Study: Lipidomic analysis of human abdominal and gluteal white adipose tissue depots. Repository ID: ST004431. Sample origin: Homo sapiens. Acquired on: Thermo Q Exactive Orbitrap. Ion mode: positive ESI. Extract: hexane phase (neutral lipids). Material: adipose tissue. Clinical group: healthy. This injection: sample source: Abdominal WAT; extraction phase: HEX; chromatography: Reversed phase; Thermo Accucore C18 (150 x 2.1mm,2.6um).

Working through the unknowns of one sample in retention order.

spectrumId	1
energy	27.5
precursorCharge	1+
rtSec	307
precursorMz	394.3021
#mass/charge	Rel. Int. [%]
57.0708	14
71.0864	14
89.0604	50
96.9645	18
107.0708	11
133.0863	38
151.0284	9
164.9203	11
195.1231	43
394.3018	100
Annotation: By mass alone: 133.0863 C6H13O3+, 107.0708 C4H11O3+, 89.0604 C4H9O2+, 71.0864 C5H11+, 57.0708 C4H9+. No formula scored well. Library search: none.

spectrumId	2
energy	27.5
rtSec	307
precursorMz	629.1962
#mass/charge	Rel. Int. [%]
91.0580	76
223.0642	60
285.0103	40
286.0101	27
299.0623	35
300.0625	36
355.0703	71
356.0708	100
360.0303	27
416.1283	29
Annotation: No formula scored well. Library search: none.

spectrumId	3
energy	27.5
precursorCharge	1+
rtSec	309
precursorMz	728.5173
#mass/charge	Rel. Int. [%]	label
83.0862	14	C6H11+
89.0604	62	C4H9O2+
107.0861	18	C8H11+
121.1016	17
133.0863	61	C6H13O3+
135.1171	100
149.1177	12	C7H17O3+
149.1327	11	C11H17+
177.1124	17	C8H17O4+
191.1796	23	C14H23+
Annotation: Best ion formula, uncertain: C36H74NO13+. This spectrum alone may not be enough to confirm it. Estimated probability 0.81.
Structure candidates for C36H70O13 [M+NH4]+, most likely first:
  CCCCCCCCCC(=O)OCCOCCOCCOCCOCCOCCOCCOCCOCCOCCOC(=O)CCCCC (0.12)
  CCCCC(CC)C(=O)OCCOCCOCCOCCOCCOCCOCCOCCOCCOCCOC(=O)C(CC)CCCC (0.08)
  CCCCCCCC(=O)OCCOCCOCCOCCOCCOCCOCCOCCOCCOCCOC(=O)C(CC)CCCC (0.04)
  none of these (0.76)

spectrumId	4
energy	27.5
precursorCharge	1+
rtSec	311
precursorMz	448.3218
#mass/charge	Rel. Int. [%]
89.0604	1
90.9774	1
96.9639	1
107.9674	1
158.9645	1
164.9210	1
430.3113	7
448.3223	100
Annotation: By mass alone: 89.0604 C4H9O2+. Tentative formulas, best first: C30H42NO2+, score 0.90. If right, neutral C30H41NO2, [M+H]+. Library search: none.

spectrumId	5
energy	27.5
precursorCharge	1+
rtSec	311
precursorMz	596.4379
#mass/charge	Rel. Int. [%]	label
83.0863	16	C6H11+
89.0604	57	C4H9O2+
95.0861	11	C7H11+
107.0861	17	C8H11+
121.1016	23
133.0863	61	C6H13O3+
135.1172	100
177.1126	15	C8H17O4+
191.1798	27	C14H23+
239.1494	17	C10H23O6+
Annotation: Best ion formula, uncertain: C30H62NO10+. Estimated probability 0.52.

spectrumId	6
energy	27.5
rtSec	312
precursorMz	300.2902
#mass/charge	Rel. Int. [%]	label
57.0708	4	C4H9+
58.0660	8	C3H8N+
62.0608	3	C2H8NO+
71.0863	4	C5H11+
89.0603	7
104.0712	18	C4H10NO2+ (C14H28 lost)
133.0863	6
149.1174	2
164.9209	22
300.2902	100	C18H38NO2+ precursor
Annotation: The ion is C18H38NO2+. Estimated probability 0.99.

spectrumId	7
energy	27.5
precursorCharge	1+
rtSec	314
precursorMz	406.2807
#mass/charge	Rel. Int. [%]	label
57.0707	6	C4H9+
96.9626	8
129.0187	67	C5H5O4+
164.9208	10
185.0812	100	C9H13O4+
212.1188	9
245.1388	13	C12H21O5+ (C8H19NO2 lost)
259.1547	7	C13H23O5+ (C7H17NO2 lost)
283.2635	10	C18H35O2+ (C2H5NO5 lost)
360.3251	10
Annotation: Tentatively CCCCCCOC(=O)C(O)(CC(=O)OCCCC)CC(=O)OCCCC or a related isomer (C20H36O7, [M+NH4]+). Likely class: Carboxylic acids and derivatives. Estimated probability 0.52.
Structure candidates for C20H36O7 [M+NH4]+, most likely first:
  CCCCCCOC(=O)C(O)(CC(=O)OCCCC)CC(=O)OCCCC (0.41)
  CCCCCCOC(=O)CC(O)(CC(=O)OCCCC)C(=O)OCCCC (in silico) (0.07)
  none of these (0.52)

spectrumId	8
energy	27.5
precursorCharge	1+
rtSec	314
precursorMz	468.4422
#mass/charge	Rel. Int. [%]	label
62.0609	13	C2H8NO+
89.0604	15
96.9633	5
102.0919	7	C5H12NO+
123.1172	6
133.0863	11
311.2948	32
328.3214	19	C20H42NO2+ (C9H16O lost)
368.3530	100	C23H46NO2+ (C6H12O lost)
468.4423	74	C29H58NO3+ precursor
Annotation: Tentatively CCCCCCCCCCCCCCCCCC(=O)OCCN1C(C)(C)CC(O)CC1(C)C or a related isomer (C29H57NO3, [M+H]+). Estimated probability 0.70.
Structure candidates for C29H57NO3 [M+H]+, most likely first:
  CCCCCCCCCCCCCCCCCC(=O)OCCN1C(C)(C)CC(O)CC1(C)C (0.70)
  none of these (0.30)

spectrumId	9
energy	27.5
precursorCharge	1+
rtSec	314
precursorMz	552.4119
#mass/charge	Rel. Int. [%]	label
83.0862	16	C6H11+
89.0604	60	C4H9O2+
95.0861	17	C7H11+
107.0861	19	C8H11+
121.1016	23
133.0863	61	C6H13O3+
135.1172	100
191.1798	24	C14H23+
195.1231	18	C8H19O5+
239.1492	17	C10H23O6+
Annotation: Best ion formula, uncertain: C28H58NO9+. Estimated probability 0.64.

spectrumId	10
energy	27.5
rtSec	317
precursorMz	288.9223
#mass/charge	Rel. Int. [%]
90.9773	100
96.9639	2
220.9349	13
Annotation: Likely inorganic or metal-containing ion. This scan alone may not settle the call. Estimated probability 0.78.

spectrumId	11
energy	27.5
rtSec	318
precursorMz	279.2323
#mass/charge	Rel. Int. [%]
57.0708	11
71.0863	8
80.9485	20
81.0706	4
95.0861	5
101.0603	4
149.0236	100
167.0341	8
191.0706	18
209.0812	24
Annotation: The ion is C18H31O2+. This ion alone may not settle the call. Much of the strong signal is not assigned to this ion. The spectrum may be mixed.

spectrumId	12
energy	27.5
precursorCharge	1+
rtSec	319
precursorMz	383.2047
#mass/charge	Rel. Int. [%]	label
95.0861	1
96.9633	1
164.9209	1
207.0630	1	C9H12NaO4+ (C9H20O3 lost)
225.0741	1	C9H14NaO5+ (C9H18O2 lost)
253.0688	1
267.1205	7
281.1364	5	C13H22NaO5+ (C5H10O2 lost)
327.1418	18	C14H24NaO7+ (C4H8 lost)
383.2047	100	C18H32NaO7+ precursor
Annotation: Likely Tributyl citrate, CCCCOC(=O)CC(O)(CC(=O)OCCCC)C(=O)OCCCC (C18H32O7, [M+Na]+). Likely class: Carboxylic acids and derivatives. Estimated probability 0.89.
Structure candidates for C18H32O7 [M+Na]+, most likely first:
  Tributyl citrate, CCCCOC(=O)CC(O)(CC(=O)OCCCC)C(=O)OCCCC (0.89)
  tris(2-methylpropyl) 2-hydroxypropane-1,2,3-tricarboxylate, CC(C)COC(=O)CC(O)(CC(=O)OCC(C)C)C(=O)OCC(C)C (0.06)
  none of these (0.05)

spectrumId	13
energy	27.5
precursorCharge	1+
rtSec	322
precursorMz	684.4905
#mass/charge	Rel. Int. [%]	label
83.0863	14	C6H11+
89.0603	57	C4H9O2+
107.0860	20	C8H11+
121.1016	21
133.0862	58	C6H13O3+
135.1171	100
149.1175	9	C7H17O3+
149.1328	9	C11H17+
177.1125	15	C8H17O4+
191.1797	20	C14H23+
Annotation: Ion C34H70NO12+, likely [M+NH4]+ of C34H66O12; structure open. Estimated probability 0.70.
Structure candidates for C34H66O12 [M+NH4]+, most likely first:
  CC(C)CC(C)(C#CC(C)(CC(C)C)OCCOCCOCCOCCOCCO)OCCOCCOCCOCCOCCO (0.35)
  none of these (0.65)

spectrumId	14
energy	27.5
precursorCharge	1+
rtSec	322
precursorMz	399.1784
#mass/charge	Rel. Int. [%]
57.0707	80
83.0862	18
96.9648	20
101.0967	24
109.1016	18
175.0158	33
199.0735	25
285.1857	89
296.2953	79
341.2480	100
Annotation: The ion is C18H32KO7+. This ion alone may not settle the call. Much of the strong signal is not assigned to this ion. The spectrum may be mixed.

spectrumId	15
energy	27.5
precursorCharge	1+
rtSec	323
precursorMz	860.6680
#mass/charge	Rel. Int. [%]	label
71.0863	29	C5H11+
73.0656	12	C4H9O+
85.1019	24	C6H13+
87.0447	18	C4H7O2+
89.0604	100	C4H9O2+
117.0914	10	C6H13O2+
133.0863	65	C6H13O3+
135.1172	20
149.1175	21	C7H17O3+
177.1126	16	C8H17O4+
Annotation: Tentatively CCCCCCCCCCCCCCCCCCOCCOCCOCCOCCOCCOCCOCCOCCOCCOCCOCCOCCOCCO or a related isomer (C44H90O14, [M+NH4]+). Estimated probability 0.52.
Structure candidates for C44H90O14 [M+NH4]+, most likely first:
  CCCCCCCCCCCCCCCCCCOCCOCCOCCOCCOCCOCCOCCOCCOCCOCCOCCOCCOCCO (0.52)
  none of these (0.48)

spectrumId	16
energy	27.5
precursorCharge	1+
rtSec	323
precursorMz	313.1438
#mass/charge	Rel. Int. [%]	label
57.0708	13	C4H9+
71.0864	11	C5H11+
81.0707	7	C6H9+
83.0862	5	C6H11+
85.1019	8	C6H13+
91.0549	100	C7H7+
95.0862	9	C7H11+
109.1016	6	C8H13+
149.0237	30	C8H5O3+ (C11H16O lost)
191.0705	5	C11H11O3+ (C8H10O lost)
Annotation: Likely Benzyl butyl phthalate, CCCCOC(=O)c1ccccc1C(=O)OCc1ccccc1 or a close isomer (C19H20O4, [M+H]+). Likely class: Benzene and substituted derivatives. Estimated probability 0.88. The spectrum may be mixed.
Structure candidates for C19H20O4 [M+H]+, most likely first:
  Benzyl butyl phthalate, CCCCOC(=O)c1ccccc1C(=O)OCc1ccccc1 (0.88)
  none of these (0.12)

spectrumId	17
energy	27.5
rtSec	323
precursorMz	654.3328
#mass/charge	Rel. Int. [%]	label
66.0178	12
81.0706	6	C6H9+
95.0862	9	C7H11+
96.9634	7
109.1017	7	C8H13+
339.2899	15	C21H39O3+
393.0863	9
525.1814	41	C25H35O8P2+ (C8H19N lost)
581.2438	100	C29H43O8P2+ (C4H11N lost)
637.3059	22
Annotation: Best ion formula, uncertain: C33H54NO8P2+. This spectrum alone may not be enough to confirm it. Estimated probability 0.67.
Structure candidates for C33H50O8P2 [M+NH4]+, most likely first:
  CC(C)(C)c1ccc(OP2(=O)OCC3(CO2)COP(=O)(Oc2ccc(C(C)(C)C)cc2C(C)(C)C)OC3)c(C(C)(C)C)c1 (0.34)
  none of these (0.66)

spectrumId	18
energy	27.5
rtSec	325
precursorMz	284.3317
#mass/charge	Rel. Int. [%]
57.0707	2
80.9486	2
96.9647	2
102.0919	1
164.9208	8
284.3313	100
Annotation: By mass alone: 57.0707 C4H9+. No formula scored well. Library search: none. The spectrum may be mixed.

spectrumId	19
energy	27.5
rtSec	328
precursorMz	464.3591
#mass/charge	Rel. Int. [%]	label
74.0972	28
89.0604	52
95.0861	20	C7H11+
107.0861	20	C8H11+
121.1016	21
133.0862	49
135.1171	100
191.1797	26	C14H23+
195.1230	30	C8H19O5+
239.1493	42	C10H23O6+
Annotation: Best ion formula, uncertain: C24H50NO7+. This spectrum alone may not be enough to confirm it. Estimated probability 0.81.

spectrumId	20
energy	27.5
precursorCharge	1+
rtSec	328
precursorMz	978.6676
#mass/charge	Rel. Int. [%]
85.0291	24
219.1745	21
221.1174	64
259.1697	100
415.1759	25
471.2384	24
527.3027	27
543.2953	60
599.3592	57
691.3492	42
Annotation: By mass alone: 85.0291 C4H5O2+. No formula scored well. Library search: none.

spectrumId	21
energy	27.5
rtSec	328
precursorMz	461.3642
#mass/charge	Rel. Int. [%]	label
57.0708	28	C4H9+
71.0863	25	C5H11+
85.1019	14	C6H13+
87.0447	17	C4H7O2+
89.0603	100
133.0862	79
135.1171	34
149.1177	16	C7H17O3+
177.1124	25
349.1832	14
Annotation: Best ion formula, uncertain: C29H49O4+. This spectrum alone may not be enough to confirm it. Estimated probability 0.60.

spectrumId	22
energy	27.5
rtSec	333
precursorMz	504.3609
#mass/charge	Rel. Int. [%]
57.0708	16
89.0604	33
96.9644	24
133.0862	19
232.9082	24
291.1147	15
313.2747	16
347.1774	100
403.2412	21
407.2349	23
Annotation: By mass alone: 133.0862 C6H13O3+, 89.0604 C4H9O2+, 57.0708 C4H9+. No formula scored well. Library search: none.

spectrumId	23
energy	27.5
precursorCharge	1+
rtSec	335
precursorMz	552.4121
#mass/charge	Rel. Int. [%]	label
83.0862	18	C6H11+
89.0604	53	C4H9O2+
107.0860	18	C8H11+
121.1016	19
133.0862	62	C6H13O3+
135.1171	100
177.1124	13	C8H17O4+
191.1798	23	C14H23+
195.1228	15	C8H19O5+
239.1493	18	C10H23O6+
Annotation: Best ion formula, uncertain: C28H58NO9+. Estimated probability 0.64.

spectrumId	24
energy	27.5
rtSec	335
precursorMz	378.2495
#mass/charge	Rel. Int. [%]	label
57.0707	6	C4H9+ (piece *CCCC)
89.0603	7	C4H9O2+
96.9633	7
96.9666	3
129.0186	87	C5H5O4+
157.0134	10	C6H5O5+
164.9205	8
185.0813	100	C9H13O4+ (C9H23NO3 lost)
245.1388	15	C12H21O5+ (piece *C(O)(CC(=O)OCCCC)C(=O)OCCCC)
259.1547	5	C13H23O5+ (C5H13NO2 lost)
Annotation: Likely Tributyl citrate, CCCCOC(=O)CC(O)(CC(=O)OCCCC)C(=O)OCCCC (C18H32O7, [M+NH4]+). Likely class: Carboxylic acids and derivatives. Estimated probability 0.72.
Structure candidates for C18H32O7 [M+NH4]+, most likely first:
  Tributyl citrate, CCCCOC(=O)CC(O)(CC(=O)OCCCC)C(=O)OCCCC (0.72)
  tris(2-methylpropyl) 2-hydroxypropane-1,2,3-tricarboxylate, CC(C)COC(=O)CC(O)(CC(=O)OCC(C)C)C(=O)OCC(C)C (0.05)
  dibutyl 2-(1-butylperoxyethenyl)-2-hydroxybutanedioate, C=C(OOCCCC)C(O)(CC(=O)OCCCC)C(=O)OCCCC (0.03)
  none of these (0.20)

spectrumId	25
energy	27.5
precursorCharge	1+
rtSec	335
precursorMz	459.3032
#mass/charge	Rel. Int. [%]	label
57.0708	13	C4H9+
89.0604	3
235.0523	20	C12H12O3P+
291.1150	73	C16H20O3P+ (C12H24 lost)
295.1097	3
347.1776	100	C20H28O3P+ (C8H16 lost)
351.1726	16
403.2405	5	C24H36O3P+ (C4H8 lost)
407.2354	36
Annotation: [M+H]+ of C28H43O3P; best candidate, uncertain: bis(2,4-ditert-butylphenyl) hydrogen phosphite, CC(C)(C)c1ccc(OP(O)Oc2ccc(C(C)(C)C)cc2C(C)(C)C)c(C(C)(C)C)c1. Estimated probability 0.60.
Structure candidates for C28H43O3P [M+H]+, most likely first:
  bis(2,4-ditert-butylphenyl) hydrogen phosphite, CC(C)(C)c1ccc(OP(O)Oc2ccc(C(C)(C)C)cc2C(C)(C)C)c(C(C)(C)C)c1 (0.60)
  none of these (0.40)

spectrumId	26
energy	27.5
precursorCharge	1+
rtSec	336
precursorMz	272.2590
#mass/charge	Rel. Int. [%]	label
57.0708	5	C4H9+
58.0660	7	C3H8N+
71.0863	3	C5H11+
81.0706	1	C6H9+ (C10H25NO2 lost)
85.1019	2	C6H13+ (C10H21NO2 lost)
90.9772	2
95.0861	1	C7H11+ (C9H23NO2 lost)
104.0712	18	C4H10NO2+ (C12H24 lost)
195.1381	1
272.2589	100	C16H34NO2+ precursor
Annotation: Tentatively 2-(Dodecyldimethylammonio)acetate, CCCCCCCCCCCC[N+](C)(C)CC(=O)[O-] or a related isomer (C16H33NO2, [M+H]+). Likely class: Carboxylic acids and derivatives. Estimated probability 0.69.
Structure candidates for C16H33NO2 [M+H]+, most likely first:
  2-(Dodecyldimethylammonio)acetate, CCCCCCCCCCCC[N+](C)(C)CC(=O)[O-] (0.69)
  none of these (0.31)

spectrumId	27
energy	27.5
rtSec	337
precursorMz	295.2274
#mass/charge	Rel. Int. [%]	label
57.0708	28	C4H9+
81.0706	26	C6H9+
83.0862	34	C6H11+
90.9773	97
109.0653	38	C7H9O+ (C11H22O2 lost)
137.0601	47	C8H9O2+ (C10H22O lost)
158.9645	30
164.9208	100
167.1436	32	C11H19O+ (C7H12O2 lost)
277.2166	50	C18H29O2+ (H2O lost)
Annotation: The ion is C18H31O3+. Estimated probability 0.99.

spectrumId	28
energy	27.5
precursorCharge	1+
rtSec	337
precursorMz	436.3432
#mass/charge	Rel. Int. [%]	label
57.0708	15	C4H9+
71.0863	22	C5H11+
89.0604	3
113.1330	4
149.0236	100	C8H5O3+
164.9210	3
167.0342	25	C8H7O4+
191.0705	9	C11H11O3+
209.0813	14	C11H13O4+
232.9084	4
Annotation: Ion C26H46NO4+, likely [M+NH4]+ of C26H42O4; structure open. Likely class: Benzene and substituted derivatives. Estimated probability 0.91.
Structure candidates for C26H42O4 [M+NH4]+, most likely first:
  Dinonyl phthalate, CCCCCCCCCOC(=O)c1ccccc1C(=O)OCCCCCCCCC (0.11)
  Octyl decyl phthalate, CCCCCCCCCCOC(=O)c1ccccc1C(=O)OCCCCCCCC (0.05)
  1-O-heptyl 2-O-undecyl benzene-1,2-dicarboxylate, CCCCCCCCCCCOC(=O)c1ccccc1C(=O)OCCCCCCC (0.04)
  bis(2-ethylheptyl) benzene-1,2-dicarboxylate, CCCCCC(CC)COC(=O)c1ccccc1C(=O)OCC(CC)CCCCC (0.03)
  none of these (0.77)

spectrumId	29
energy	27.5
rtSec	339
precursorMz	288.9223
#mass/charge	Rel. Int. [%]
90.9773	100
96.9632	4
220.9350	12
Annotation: Likely inorganic or metal-containing ion. Estimated probability 0.80.

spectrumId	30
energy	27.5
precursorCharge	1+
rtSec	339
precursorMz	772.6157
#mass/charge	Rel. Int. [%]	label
57.0708	21	C4H9+
71.0863	22	C5H11+
83.0862	11	C6H11+
85.1019	17	C6H13+
89.0604	100	C4H9O2+
107.0860	13	C8H11+
133.0863	76	C6H13O3+
135.1172	49
149.1175	21	C7H17O3+
177.1125	17	C8H17O4+
Annotation: Tentatively CCCCCCCCCCCCCCCCCCOCCOCCOCCOCCOCCOCCOCCOCCOCCOCCOCCO or a related isomer (C40H82O12, [M+NH4]+). Estimated probability 0.52.
Structure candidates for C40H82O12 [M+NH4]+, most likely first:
  CCCCCCCCCCCCCCCCCCOCCOCCOCCOCCOCCOCCOCCOCCOCCOCCOCCO (0.41)
  CCCCCCCCCCCCCCOCC(C)OCC(C)OCC(C)OCC(C)OCCOCCOCCOCCOCCOCCOCCO (in silico) (0.04)
  none of these (0.55)

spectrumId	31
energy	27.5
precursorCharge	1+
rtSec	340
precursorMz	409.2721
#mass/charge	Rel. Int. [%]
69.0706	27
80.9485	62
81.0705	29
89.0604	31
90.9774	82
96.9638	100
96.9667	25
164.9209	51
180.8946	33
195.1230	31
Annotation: The ion is C22H42KO4+. This ion alone may not settle the call. Much of the strong signal is not assigned to this ion.

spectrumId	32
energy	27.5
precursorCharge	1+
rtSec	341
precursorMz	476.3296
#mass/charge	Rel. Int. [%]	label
57.0707	6	C4H9+
89.0604	11
133.0862	7
291.1149	23	C16H20O3P+ (C12H27N lost)
306.8522	8
347.1775	100	C20H28O3P+ (C8H19N lost)
351.1720	4
403.2405	22	C24H36O3P+ (C4H11N lost)
407.2353	30
463.2985	9
Annotation: [M+NH4]+ of C28H43O3P; best candidate, uncertain: bis(2,4-ditert-butylphenyl) hydrogen phosphite, CC(C)(C)c1ccc(OP(O)Oc2ccc(C(C)(C)C)cc2C(C)(C)C)c(C(C)(C)C)c1. Likely class: Benzene and substituted derivatives. Estimated probability 0.55.
Structure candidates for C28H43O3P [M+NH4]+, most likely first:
  bis(2,4-ditert-butylphenyl) hydrogen phosphite, CC(C)(C)c1ccc(OP(O)Oc2ccc(C(C)(C)C)cc2C(C)(C)C)c(C(C)(C)C)c1 (0.55)
  none of these (0.45)

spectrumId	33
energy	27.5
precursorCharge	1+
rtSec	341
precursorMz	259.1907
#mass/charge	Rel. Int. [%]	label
57.0708	29	C4H9+
71.0863	31	C5H11+ (C9H16O4 lost)
101.0602	78	C5H9O2+ (C9H18O2 lost)
111.0445	42	C6H7O2+ (C8H20O2 lost)
129.0186	87
129.0549	100	C6H9O3+ (C8H18O lost)
147.0654	71	C6H11O4+ (C8H16 lost)
171.1018	25	C9H15O3+ (C5H12O lost)
189.1124	10	C9H17O4+ (C5H10 lost)
231.1593	8	C12H23O4+ (C2H4 lost)
Annotation: Ion C14H27O4+, likely [M+H]+ of C14H26O4; structure open. Estimated probability 0.98.
Structure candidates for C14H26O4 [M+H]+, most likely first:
  Diisobutyl adipate, CC(C)COC(=O)CCCCC(=O)OCC(C)C (0.30)
  dibutyladipate, CCCCOC(=O)CCCCC(=O)OCCCC (0.21)
  none of these (0.49)

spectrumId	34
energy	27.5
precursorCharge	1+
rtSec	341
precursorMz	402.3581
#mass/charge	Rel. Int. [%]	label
71.0863	19	C5H11+
80.9485	24
101.0602	26	C5H9O2+
111.0445	25	C6H7O2+
129.0550	85	C6H9O3+
147.0654	100	C6H11O4+
164.9207	28
171.1019	30	C9H15O3+
180.8946	19
283.2635	60
Annotation: Best ion formula, uncertain: C23H48NO4+. Likely class: Fatty Acyls. Estimated probability 0.69.
